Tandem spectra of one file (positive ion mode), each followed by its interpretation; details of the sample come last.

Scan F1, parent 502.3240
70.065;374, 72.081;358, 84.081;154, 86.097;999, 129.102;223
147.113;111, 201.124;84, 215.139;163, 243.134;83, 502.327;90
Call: Ion formula probably C23H44N5O7+. (p = 0.69). Observed at 2.7 min.
Peaks:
- 70.065: C4H8N+
- 72.081: C4H10N+
- 84.081: C5H10N+
- 86.097: C5H12N+
- 147.113: C6H15N2O2+
- 201.124: C9H17N2O3+
- 215.139: C10H19N2O3+
- 243.134: C11H19N2O4+
- 502.327: C23H44N5O7+ (precursor)

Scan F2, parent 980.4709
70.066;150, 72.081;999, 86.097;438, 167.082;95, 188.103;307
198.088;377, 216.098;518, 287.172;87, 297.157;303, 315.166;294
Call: Fragments with one fitting formula: 86.097 C5H12N+, 72.081 C4H10N+, 70.066 C4H8N+. Formula: undetermined. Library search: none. Observed at 2.7 min.

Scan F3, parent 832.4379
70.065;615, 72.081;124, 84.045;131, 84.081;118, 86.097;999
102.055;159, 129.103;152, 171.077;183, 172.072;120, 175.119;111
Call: Fragments with one fitting formula: 172.072 C6H10N3O3+, 171.077 C7H11N2O3+, 102.055 C4H8NO2+, 86.097 C5H12N+, 84.081 C5H10N+, 84.045 C4H6NO+, 72.081 C4H10N+, 70.065 C4H8N+. Formula: undetermined. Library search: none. Observed at 2.8 min.

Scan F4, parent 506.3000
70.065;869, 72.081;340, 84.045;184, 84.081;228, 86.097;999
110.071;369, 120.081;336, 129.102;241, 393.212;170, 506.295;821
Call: Ion formula probably C25H40N5O6+. A better scan would help confirm this. (p = 0.65). Observed at 3.0 min.
Peaks:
- 70.065: C4H8N+
- 72.081: C4H10N+
- 84.045: C4H6NO+
- 84.081: C5H10N+
- 86.097: C5H12N+
- 110.071: C5H8N3+
- 120.081: C8H10N+
- 393.212: C19H29N4O5+
- 506.295: C25H40N5O6+ (precursor)

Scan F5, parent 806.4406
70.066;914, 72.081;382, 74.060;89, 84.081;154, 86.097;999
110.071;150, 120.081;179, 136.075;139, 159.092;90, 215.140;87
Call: Fragments with one fitting formula: 159.092 C10H11N2+, 120.081 C8H10N+, 110.071 C5H8N3+, 86.097 C5H12N+, 84.081 C5H10N+, 74.060 C3H8NO+, 72.081 C4H10N+, 70.066 C4H8N+. Formula: undetermined. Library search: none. Observed at 3.0 min.

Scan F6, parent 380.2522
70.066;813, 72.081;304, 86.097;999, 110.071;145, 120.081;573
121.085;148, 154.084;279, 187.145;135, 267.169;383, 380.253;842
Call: Ion C18H35N3NaO4+, likely [M+Na]+ of C18H35N3O4; structure open. (p = 0.79). Observed at 3.0 min.
Peaks:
- 70.066: C4H8N+
- 72.081: C4H10N+
- 86.097: C5H12N+
- 110.071: C5H8N3+
- 120.081: C8H10N+
- 154.084: C6H13NNaO2+
- 187.145: C9H19N2O2+
- 267.169: C12H24N2NaO3+
- 380.253: C18H35N3NaO4+ (precursor)

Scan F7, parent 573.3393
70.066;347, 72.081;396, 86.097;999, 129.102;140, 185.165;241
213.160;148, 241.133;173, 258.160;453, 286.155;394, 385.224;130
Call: Fragments with one fitting formula: 86.097 C5H12N+, 72.081 C4H10N+, 70.066 C4H8N+. Formula: undetermined. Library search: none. Observed at 3.3 min.

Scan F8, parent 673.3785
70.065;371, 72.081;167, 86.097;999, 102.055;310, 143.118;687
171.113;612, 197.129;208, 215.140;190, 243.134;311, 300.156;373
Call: Ion formula probably C30H53N6O11+. (p = 0.69). Observed at 3.5 min.
Peaks:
- 70.065: C4H8N+
- 72.081: C4H10N+
- 86.097: C5H12N+
- 102.055: C4H8NO2+
- 143.118: C7H15N2O+
- 171.113: C8H15N2O2+
- 197.129: C10H17N2O2+
- 215.140: C10H19N2O3+
- 243.134: C11H19N2O4+
- 300.156: C13H22N3O5+

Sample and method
Species: Mus musculus
Mass spectrometer: Q Exactive
Preparation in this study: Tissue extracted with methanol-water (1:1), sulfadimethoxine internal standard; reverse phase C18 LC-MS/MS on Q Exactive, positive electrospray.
Extract: methanol-water (1:1)
Method: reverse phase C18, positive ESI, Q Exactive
Study: ABX 3D Mouse Plates 1-16
Keywords: 3DMouse
Repository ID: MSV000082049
